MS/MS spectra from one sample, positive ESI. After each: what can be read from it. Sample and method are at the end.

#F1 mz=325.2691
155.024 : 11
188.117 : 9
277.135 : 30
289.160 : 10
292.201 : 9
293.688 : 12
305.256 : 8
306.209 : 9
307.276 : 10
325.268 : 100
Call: No annotation. RT 6.3 min.

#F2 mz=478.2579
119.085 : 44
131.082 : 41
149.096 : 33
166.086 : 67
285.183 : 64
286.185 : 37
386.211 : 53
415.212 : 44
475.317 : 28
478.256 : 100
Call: Ion C29H36NO5+, likely [M+H]+ of C29H35NO5; structure open. This scan alone may not settle the call. RT 6.4 min.
Annotated peaks: 119.085 C9H11+; 149.096 C10H13O+; 166.086 C9H12NO2+; 285.183 C19H25O2+; 386.211 C26H28NO2+ loss of C3H8O3; 478.256 precursor

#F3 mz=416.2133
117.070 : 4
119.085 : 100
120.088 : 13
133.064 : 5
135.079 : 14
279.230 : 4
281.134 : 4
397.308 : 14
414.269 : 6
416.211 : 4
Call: Ion C24H31O6+, likely [M+H]+ of C24H30O6; structure open. What was isolated is the M+1 isotope of that ion. RT 6.4 min.

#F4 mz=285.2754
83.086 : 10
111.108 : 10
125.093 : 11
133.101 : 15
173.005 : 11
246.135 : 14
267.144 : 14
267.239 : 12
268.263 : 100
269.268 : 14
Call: Low-mass fragments fit 83.086 C6H11+. RT 6.4 min.

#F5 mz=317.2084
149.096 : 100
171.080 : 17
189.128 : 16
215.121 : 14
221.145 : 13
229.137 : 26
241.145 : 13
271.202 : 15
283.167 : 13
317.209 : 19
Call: Ion C20H29O3+, likely [M+H]+ of C20H28O3; structure open. RT 6.4 min.
Annotated peaks: 149.096 C10H13O+; 171.080 C12H11O+; 189.128 C13H17O+; 271.202 C19H27O+ loss of CH2O2; 283.167 C19H23O2+ loss of CH6O; 317.209 precursor

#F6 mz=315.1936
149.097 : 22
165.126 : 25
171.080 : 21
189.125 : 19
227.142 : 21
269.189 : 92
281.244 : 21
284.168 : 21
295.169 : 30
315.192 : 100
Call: Composition C20H27O3+; not identified further. RT 6.6 min.

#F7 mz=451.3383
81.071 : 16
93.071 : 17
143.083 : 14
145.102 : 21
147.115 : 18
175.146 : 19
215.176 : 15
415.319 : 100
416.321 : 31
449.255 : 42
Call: Ion formula probably C27H47O5+. RT 6.6 min.
Annotated peaks: 81.071 C6H9+; 93.071 C7H9+; 143.083 C11H11+; 145.102 C11H13+; 147.115 C11H15+; 175.146 C13H19+; 215.176 C16H23+; 415.319 C27H43O3+ loss of 2 H2O

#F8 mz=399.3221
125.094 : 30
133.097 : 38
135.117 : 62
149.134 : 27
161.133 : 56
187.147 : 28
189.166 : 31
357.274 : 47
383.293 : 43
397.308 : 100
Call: Ion formula probably C27H43O2+. This scan alone may not settle the call. RT 6.6 min.

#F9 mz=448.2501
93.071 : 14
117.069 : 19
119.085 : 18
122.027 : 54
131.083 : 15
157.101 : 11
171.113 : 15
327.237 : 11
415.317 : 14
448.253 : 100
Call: Ion formula probably C25H38NO4S+. RT 6.6 min.
Annotated peaks: 93.071 C7H9+; 117.069 C9H9+; 119.085 C9H11+; 122.027 C3H8NO2S+; 131.083 C10H11+; 157.101 C12H13+; 327.237 C19H35O2S+; 448.253 precursor

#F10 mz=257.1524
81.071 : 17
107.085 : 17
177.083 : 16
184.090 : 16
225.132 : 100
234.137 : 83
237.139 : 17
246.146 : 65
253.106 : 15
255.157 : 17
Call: Low-mass fragments fit 81.071 C6H9+. RT 6.7 min.

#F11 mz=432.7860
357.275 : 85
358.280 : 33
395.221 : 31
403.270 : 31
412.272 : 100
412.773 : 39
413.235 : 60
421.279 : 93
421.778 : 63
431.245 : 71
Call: Not annotated. RT 6.7 min.

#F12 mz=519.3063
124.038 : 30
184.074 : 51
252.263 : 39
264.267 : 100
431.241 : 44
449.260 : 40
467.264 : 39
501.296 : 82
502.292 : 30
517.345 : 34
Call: Losses from the precursor: H2O to 501.296. Formula candidates: C28H43N2O7+ (69% of fragment height). RT 6.8 min.

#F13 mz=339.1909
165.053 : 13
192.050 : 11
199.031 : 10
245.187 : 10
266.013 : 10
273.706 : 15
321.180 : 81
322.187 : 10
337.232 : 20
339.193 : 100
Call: Ion formula probably C20H28NaO3+. This scan alone may not settle the call. RT 6.9 min.

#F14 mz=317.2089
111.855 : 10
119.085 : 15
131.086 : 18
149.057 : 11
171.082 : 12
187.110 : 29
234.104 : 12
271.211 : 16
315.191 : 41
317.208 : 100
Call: No annotation. RT 7.1 min.

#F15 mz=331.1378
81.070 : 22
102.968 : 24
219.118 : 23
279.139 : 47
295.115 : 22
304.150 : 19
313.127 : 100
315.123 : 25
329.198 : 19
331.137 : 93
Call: Losses from the precursor: H2O to 313.127, 2 H2O to 295.115. Low-mass fragments fit 81.070 C6H9+. RT 7.2 min.

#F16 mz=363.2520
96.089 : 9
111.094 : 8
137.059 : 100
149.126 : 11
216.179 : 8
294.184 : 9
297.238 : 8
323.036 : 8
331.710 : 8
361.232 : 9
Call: Ion formula probably C22H35O4+. RT 7.4 min.
Annotated peaks: 137.059 C8H9O2+; 297.238 C18H33O3+ loss of C4H2O

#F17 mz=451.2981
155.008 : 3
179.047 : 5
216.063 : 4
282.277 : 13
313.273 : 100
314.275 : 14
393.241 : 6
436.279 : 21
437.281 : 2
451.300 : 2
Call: Ion formula probably C25H43N2O3S+. This scan alone may not settle the call. RT 7.4 min.
Chance of each structure for C25H42N2O3S [M+H]+: S-[(2E,6E,10E)-geranylgeranyl]-cysteinylglycine, CC(C)=CCCC(C)=CCCC(C)=CCCC(C)=CCSCC(N)C(=O)NCC(=O)O 27%; something else 73%
Annotated peaks: 216.063 C12H10NO3+; 282.277 C18H36NO+; 313.273 C19H37O3+; 393.241 C23H37O3S+ loss of C2H6N2; 451.300 precursor

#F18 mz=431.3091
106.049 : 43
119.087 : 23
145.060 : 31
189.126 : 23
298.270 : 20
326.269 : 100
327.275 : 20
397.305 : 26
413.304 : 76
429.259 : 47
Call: Ion formula probably C22H43N2O6+. This scan alone may not settle the call. RT 7.5 min.
Annotated peaks: 106.049 C3H8NO3+; 145.060 C5H9N2O3+; 189.126 C13H17O+; 298.270 C18H36NO2+; 326.269 C19H36NO3+; 413.304 C22H41N2O5+ loss of H2O

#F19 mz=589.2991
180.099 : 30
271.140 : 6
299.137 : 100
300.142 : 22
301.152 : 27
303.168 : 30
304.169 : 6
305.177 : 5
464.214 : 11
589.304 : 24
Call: Tentatively C=CC1=C(C)C(Cc2[nH]c(Cc3[nH]c(C=C4NC(=O)C(C)=C4CC)c(C)c3CCC(=O)O)c(CCC(=O)O)c2C)NC1=O or a related isomer (C33H40N4O6, [M+H]+). RT 7.7 min.
Annotated peaks: 464.214 C26H30N3O5+; 589.304 precursor

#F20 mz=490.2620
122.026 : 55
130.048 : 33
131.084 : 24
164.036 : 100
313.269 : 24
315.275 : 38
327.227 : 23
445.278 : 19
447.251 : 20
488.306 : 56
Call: Not annotated. RT 7.8 min.

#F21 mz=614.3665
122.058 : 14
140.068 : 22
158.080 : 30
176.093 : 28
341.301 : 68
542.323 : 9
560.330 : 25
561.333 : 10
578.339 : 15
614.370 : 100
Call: Losses from the precursor: 3 H2O to 560.330. RT 8.2 min.

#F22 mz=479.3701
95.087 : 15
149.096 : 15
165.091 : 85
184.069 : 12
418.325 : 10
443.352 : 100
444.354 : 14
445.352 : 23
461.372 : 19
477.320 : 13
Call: Ion formula probably C29H51O5+. RT 8.7 min.
Annotated peaks: 95.087 C7H11+; 149.096 C10H13O+; 165.091 C10H13O2+; 443.352 C29H47O3+ loss of 2 H2O

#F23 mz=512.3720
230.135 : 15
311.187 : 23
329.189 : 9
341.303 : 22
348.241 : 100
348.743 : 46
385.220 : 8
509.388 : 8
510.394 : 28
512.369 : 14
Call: Unassigned. RT 8.8 min.

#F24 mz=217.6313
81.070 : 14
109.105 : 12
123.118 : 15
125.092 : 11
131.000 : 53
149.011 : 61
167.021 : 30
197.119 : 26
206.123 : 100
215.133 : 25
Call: Not annotated. RT 9.0 min.

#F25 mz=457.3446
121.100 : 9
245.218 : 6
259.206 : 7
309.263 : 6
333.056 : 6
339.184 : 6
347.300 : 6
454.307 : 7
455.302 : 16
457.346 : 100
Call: No annotation. RT 9.3 min.

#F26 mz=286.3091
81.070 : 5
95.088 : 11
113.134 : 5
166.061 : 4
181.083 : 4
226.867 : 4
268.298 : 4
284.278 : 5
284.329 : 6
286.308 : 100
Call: Losses from the precursor: H2O to 268.298. Low-mass fragments fit 113.134 C8H17+, 81.070 C6H9+. RT 9.4 min.

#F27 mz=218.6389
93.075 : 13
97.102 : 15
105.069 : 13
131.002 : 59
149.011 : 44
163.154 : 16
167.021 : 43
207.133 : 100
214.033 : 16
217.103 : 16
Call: Unknown. RT 9.6 min.

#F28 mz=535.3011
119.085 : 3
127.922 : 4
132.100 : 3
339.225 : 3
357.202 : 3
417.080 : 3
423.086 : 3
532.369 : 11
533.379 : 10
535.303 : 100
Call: Unknown. RT 10.0 min.

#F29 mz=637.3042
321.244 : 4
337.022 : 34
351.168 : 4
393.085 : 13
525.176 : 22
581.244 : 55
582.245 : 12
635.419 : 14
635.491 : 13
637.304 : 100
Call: Ion formula probably C23H46N6NaO13+. This scan alone may not settle the call. RT 10.2 min.
Chance of each structure for C23H46N6O13 [M+Na]+: Neomycin, NCC1OC(OC2C(CO)OC(OC3C(O)C(N)CC(N)C3OC3OC(CN)C(O)C(O)C3N)C2O)C(N)C(O)C1O 12%; something else 88%
Annotated peaks: 351.168 C12H28N2NaO8+; 525.176 C15H30N6NaO13+; 637.304 precursor

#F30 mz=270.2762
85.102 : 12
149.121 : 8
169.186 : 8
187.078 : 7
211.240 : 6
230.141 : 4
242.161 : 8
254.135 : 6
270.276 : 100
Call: Ion formula probably C17H36NO+. This scan alone may not settle the call. RT 10.3 min.

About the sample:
Source: Mus musculus
MS platform: maXis
Preparation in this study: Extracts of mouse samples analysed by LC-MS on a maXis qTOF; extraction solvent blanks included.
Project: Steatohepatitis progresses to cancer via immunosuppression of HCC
